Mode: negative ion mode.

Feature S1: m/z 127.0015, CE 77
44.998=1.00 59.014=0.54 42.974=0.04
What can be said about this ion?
Likely salt cluster ion: C3H4O4Na-. RT 611 s.

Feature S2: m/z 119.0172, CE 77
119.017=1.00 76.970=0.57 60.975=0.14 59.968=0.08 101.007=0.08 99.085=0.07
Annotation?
Ion formula probably C4H7O2S-. RT 611 s.
Assigned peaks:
- 60.975 = CHOS-
- 76.970 = CHO2S-
- 101.007 = C4H5OS-
- 119.017 = C4H7O2S- (precursor)

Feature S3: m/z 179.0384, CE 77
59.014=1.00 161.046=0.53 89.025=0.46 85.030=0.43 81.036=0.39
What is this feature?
Likely formula C6H12O4S ([M-H]-, ion C6H11O4S-). This scan alone may not settle the call. The spectrum may be mixed. RT 609 s.
Ranked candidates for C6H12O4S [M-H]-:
- 6-(hydroxymethyl)-2-sulfanyloxane-3,4-diol, OCC1CC(O)C(O)C(S)O1 0.07
- CC(O)(C=S)C(O)C(O)CO 0.03
- not listed 0.90
Assigned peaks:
- 59.014 = C2H3O2-
- 81.036 = C5H5O-
- 85.030 = C4H5O2-
- 89.025 = C3H5O3-

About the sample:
Organism: Escherichia coli
Acquired on: Thermo Orbitrap Exploris 240
Strain: clinical isolate
Time: 4 h
Material: bacterial cell pellet
Dose: 4x MIC
Study: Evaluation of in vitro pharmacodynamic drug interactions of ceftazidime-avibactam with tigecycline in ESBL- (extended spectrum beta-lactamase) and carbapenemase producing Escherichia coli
